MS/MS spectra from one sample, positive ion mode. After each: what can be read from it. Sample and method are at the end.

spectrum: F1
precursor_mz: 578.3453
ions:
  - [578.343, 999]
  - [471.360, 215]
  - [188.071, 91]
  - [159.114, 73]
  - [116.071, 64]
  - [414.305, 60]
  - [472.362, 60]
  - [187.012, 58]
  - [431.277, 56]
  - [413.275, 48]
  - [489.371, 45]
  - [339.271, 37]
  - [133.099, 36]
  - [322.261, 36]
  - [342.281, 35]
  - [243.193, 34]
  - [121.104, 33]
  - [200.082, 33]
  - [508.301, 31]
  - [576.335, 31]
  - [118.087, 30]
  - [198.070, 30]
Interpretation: Ion formula probably C33H49NNaO6+. A better scan would help confirm this. (p = 0.78). Observed at 5.3 min.

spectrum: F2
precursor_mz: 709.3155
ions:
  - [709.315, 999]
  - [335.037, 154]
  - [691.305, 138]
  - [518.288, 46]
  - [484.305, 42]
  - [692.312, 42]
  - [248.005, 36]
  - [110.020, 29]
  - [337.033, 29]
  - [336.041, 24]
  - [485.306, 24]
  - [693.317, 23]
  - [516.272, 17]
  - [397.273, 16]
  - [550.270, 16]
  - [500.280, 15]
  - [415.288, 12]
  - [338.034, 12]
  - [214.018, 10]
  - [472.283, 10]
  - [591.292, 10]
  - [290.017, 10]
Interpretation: Neutral losses: H2O to 691.305. Formula candidates: C29H49N4O16+ (score 0.29, explains 100%); C41H45N2O9+ (score 0.08, explains 97%). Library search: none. Observed at 5.5 min.

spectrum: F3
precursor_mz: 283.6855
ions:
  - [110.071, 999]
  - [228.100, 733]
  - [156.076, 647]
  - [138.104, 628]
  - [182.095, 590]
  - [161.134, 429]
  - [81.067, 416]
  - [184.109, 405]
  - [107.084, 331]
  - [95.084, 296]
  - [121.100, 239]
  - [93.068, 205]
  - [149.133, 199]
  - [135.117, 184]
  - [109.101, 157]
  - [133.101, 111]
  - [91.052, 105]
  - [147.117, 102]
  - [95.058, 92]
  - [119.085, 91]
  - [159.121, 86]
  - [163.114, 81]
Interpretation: No formula scored well. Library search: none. Observed at 5.5 min.

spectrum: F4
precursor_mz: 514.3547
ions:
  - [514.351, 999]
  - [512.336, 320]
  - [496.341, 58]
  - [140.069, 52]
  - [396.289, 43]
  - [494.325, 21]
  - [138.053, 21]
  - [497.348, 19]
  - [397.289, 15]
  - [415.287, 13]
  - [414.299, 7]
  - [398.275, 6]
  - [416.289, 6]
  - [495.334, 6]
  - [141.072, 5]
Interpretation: Ion formula probably C29H49NNaO5+. This ion alone may not settle the call. Observed at 5.9 min.

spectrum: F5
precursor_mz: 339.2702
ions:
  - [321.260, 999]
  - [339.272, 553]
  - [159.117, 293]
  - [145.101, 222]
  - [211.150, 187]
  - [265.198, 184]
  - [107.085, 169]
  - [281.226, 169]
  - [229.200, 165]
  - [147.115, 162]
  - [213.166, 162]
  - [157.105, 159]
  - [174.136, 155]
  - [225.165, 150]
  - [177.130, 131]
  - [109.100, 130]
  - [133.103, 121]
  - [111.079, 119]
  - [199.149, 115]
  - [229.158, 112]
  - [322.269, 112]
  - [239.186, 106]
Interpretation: Neutral losses: H2O to 321.260. Fragment formulas: 321.260 C24H33+, 159.117 C12H15+, 145.101 C11H13+. Ion formula probably C24H35O+. (p = 0.60). Observed at 6.0 min.

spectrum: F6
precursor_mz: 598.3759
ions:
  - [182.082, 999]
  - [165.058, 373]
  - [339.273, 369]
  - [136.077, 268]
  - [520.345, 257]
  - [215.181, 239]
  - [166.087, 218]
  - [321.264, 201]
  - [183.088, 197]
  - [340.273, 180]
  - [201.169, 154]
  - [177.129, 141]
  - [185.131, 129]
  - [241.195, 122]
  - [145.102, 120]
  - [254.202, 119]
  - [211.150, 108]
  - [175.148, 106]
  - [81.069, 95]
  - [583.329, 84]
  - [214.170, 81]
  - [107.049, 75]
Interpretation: Fragment formulas: 339.273 C24H35O+, 182.082 C9H12NO3+, 136.077 C8H10NO+. C35H52NO7+; most likely C35H51NO7 as [M+H]+. No structure assigned. (p = 0.77). Observed at 6.3 min.
Candidates for C35H51NO7 [M+H]+, with the chance of each: CC(=O)OC1CCC2(C)C(C1)CC(O)C1C2CCC2(C)C(C(C)CCC(=O)NC(Cc3ccc(O)cc3)C(=O)O)CCC12 (in silico): 0.11 | CC(=O)OC1CCC2(C)C(CCC3C2CC(O)C2(C)C(C(C)CCC(=O)NC(Cc4ccc(O)cc4)C(=O)O)CCC32)C1 (in silico): 0.06 | CC(=O)OC1CC2CC(O)CCC2(C)C2CCC3(C)C(C(C)CCC(=O)NC(Cc4ccc(O)cc4)C(=O)O)CCC3C12 (in silico): 0.03 | not listed: 0.80

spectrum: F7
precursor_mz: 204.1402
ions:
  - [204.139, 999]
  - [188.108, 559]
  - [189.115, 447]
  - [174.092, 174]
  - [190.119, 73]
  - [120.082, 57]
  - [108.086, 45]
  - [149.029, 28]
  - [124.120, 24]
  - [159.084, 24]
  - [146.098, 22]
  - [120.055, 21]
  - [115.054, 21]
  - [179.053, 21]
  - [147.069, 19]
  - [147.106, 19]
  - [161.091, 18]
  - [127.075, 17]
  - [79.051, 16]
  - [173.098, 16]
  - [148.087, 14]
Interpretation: Fragment formulas: 188.108 C12H14NO+, 174.092 C11H12NO+, 120.082 C8H10N+. C13H18NO+; most likely C13H17NO as [M+H]+. No structure assigned. (p = 0.83). Observed at 6.3 min.

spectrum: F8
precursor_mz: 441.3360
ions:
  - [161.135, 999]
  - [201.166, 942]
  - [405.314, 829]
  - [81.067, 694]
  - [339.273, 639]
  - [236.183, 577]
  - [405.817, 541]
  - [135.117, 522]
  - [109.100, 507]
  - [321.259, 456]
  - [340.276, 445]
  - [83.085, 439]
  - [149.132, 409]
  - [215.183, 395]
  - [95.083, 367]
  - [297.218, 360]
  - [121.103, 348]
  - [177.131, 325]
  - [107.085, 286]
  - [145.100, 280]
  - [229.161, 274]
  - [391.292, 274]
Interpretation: Neutral losses: 2 H2O to 405.314. Fragments with one fitting formula: 121.103 C9H13+, 83.085 C6H11+. No formula scored well. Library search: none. Observed at 6.3 min.

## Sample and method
Mass spectrometer: maXis
Material: synthetic conjugated bile acid mixture (bile acids CA, CDCA, DCA, HDCA, UDCA, muricholic acids with amino acids)
Method: maXis Q-ToF LC-MS/MS
Run type: standard
Study: Synthetic Conjugated Bile Acid Mixtures qtof
